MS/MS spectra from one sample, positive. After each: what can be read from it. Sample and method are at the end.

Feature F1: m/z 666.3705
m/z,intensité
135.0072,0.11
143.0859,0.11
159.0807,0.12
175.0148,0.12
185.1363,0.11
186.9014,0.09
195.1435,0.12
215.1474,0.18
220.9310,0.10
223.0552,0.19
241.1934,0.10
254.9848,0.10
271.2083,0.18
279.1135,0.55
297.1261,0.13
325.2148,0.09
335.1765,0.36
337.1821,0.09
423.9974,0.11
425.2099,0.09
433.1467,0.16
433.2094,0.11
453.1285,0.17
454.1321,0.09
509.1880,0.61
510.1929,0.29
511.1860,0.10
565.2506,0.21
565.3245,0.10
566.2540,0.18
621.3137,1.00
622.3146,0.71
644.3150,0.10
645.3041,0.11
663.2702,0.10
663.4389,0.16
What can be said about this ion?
Precursor loses C2H7N to 621.3137. Fragments with one fitting formula: 143.0859 C11H11+. It comes off at 576 s.

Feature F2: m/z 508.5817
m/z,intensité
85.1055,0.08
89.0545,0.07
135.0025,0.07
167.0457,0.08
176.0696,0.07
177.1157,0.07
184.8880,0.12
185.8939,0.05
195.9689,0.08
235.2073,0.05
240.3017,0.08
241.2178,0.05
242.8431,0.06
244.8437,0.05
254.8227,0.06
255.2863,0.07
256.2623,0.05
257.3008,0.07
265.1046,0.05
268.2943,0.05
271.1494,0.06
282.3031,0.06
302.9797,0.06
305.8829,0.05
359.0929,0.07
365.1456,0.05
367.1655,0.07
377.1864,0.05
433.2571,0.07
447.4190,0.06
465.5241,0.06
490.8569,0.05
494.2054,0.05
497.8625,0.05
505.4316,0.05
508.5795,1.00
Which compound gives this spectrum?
Best ion formula, uncertain: C35H74N+. It comes off at 584 s.

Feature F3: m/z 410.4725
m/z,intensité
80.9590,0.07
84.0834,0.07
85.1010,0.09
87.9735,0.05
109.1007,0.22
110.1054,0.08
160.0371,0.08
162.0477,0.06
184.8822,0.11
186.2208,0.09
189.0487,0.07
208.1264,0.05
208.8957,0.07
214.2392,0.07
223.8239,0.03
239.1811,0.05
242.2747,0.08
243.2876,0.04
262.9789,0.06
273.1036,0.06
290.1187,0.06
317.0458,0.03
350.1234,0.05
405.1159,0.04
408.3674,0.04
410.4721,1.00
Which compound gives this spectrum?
Best ion formula, uncertain: C28H60N+. It comes off at 585 s.

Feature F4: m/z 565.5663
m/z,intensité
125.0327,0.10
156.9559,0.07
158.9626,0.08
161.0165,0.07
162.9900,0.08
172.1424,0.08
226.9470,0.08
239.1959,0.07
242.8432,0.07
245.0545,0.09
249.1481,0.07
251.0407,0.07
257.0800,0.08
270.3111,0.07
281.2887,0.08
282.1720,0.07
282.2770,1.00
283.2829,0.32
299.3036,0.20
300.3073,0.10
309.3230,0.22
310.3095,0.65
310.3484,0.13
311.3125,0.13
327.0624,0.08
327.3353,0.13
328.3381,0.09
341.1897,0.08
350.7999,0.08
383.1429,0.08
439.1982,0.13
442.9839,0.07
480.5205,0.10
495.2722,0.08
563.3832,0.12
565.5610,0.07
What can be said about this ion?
Best ion formula, uncertain: C36H73N2O2+. It comes off at 621 s.

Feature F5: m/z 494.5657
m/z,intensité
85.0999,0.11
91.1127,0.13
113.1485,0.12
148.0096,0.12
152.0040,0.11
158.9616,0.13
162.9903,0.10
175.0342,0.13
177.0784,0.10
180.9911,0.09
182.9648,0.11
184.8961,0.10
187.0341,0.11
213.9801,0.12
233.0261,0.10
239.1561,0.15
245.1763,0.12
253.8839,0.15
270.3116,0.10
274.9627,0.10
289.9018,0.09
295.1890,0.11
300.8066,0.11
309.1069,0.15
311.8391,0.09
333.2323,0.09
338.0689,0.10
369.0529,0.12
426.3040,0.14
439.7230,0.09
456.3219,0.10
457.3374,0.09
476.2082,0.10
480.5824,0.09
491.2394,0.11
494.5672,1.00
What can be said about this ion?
Best ion formula, uncertain: C34H72N+. Some main peaks are unassigned, so the spectrum may be mixed. It comes off at 622 s.

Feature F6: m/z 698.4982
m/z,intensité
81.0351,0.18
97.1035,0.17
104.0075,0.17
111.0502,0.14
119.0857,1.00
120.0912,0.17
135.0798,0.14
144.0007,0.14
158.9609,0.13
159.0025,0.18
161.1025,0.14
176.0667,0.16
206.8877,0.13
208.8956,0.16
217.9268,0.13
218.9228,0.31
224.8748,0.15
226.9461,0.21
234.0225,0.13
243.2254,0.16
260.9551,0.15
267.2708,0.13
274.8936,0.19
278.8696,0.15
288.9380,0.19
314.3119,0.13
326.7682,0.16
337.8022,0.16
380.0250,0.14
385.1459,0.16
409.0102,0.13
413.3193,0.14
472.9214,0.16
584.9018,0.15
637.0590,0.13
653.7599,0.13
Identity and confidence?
Best ion formula, uncertain: C42H68NO7+. Some main peaks are unassigned, so the spectrum may be mixed. It comes off at 659 s.

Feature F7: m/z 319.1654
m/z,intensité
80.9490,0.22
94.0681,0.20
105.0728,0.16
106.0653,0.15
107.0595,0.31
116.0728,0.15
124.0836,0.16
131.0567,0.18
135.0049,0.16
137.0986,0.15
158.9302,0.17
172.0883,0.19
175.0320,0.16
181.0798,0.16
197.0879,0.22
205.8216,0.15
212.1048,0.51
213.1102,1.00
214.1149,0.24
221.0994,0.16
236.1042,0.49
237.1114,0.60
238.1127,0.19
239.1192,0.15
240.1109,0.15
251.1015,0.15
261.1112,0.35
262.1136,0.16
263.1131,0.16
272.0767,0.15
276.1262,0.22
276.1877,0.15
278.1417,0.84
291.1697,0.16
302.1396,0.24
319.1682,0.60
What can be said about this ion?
Precursor loses NH3 to 302.1396, CO to 291.1697. Fragments with one fitting formula: 106.0653 C7H8N+. It comes off at 667 s.

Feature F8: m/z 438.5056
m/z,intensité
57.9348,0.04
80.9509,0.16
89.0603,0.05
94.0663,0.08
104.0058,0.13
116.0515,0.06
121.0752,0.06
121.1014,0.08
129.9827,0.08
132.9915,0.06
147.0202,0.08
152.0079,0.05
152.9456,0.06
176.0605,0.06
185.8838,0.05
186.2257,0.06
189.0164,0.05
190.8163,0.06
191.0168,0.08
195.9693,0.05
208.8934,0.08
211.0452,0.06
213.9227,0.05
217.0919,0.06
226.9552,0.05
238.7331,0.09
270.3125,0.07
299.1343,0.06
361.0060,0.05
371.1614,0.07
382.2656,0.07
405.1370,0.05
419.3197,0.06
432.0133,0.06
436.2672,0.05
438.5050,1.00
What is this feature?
Fragments with one fitting formula: 121.1014 C9H13+, 89.0603 C4H9O2+. Often a marker: 89.0603 (polyethylene glycol unit); isomers are possible. It comes off at 678 s.

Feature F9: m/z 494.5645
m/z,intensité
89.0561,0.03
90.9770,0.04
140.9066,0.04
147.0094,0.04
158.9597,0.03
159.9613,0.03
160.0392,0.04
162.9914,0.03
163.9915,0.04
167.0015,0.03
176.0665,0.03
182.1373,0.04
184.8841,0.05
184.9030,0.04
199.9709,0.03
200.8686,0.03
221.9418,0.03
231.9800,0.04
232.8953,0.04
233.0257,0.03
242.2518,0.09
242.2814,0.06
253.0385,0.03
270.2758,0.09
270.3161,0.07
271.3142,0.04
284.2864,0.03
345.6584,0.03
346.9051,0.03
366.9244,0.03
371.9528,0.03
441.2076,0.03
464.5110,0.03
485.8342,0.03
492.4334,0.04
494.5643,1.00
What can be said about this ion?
Best ion formula, uncertain: C34H72N+. It comes off at 750 s.

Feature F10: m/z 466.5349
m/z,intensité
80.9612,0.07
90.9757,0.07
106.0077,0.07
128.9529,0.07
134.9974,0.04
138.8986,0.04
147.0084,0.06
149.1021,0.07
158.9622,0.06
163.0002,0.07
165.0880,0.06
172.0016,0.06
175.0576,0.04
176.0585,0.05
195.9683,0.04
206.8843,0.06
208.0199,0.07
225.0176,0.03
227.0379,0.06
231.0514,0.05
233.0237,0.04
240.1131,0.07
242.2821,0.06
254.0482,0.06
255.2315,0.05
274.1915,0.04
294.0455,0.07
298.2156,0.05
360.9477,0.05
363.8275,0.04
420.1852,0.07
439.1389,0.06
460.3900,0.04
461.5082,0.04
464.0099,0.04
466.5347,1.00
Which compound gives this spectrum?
Best ion formula, uncertain: C32H68N+. It comes off at 751 s.

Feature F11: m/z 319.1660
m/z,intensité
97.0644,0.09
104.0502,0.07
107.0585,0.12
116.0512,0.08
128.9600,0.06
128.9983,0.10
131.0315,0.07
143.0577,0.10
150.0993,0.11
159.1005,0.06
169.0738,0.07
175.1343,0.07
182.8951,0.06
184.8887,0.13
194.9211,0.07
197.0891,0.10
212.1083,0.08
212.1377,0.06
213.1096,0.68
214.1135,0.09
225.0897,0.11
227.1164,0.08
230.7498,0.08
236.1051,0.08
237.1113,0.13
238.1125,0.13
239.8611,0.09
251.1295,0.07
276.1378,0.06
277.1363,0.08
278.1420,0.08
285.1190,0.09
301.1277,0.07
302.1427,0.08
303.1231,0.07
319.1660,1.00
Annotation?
Best ion formula, uncertain: C18H19N6+. A better scan would help confirm this. It comes off at 784 s.

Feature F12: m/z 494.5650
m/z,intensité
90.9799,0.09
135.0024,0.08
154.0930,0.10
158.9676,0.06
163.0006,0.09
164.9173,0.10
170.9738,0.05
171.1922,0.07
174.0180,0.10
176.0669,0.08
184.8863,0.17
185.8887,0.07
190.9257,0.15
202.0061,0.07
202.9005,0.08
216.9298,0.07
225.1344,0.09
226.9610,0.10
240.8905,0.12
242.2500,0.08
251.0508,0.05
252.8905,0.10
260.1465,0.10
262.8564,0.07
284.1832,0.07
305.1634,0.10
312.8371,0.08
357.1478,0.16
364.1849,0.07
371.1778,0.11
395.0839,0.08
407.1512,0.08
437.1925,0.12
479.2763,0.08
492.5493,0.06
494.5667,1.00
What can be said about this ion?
Best ion formula, uncertain: C34H72N+. It comes off at 784 s.

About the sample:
Sample origin: Homo sapiens
MS platform: maXis
Material: mouth rinse
Method: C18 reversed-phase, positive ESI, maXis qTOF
Study: Cross Sectional CF Sputum Samples
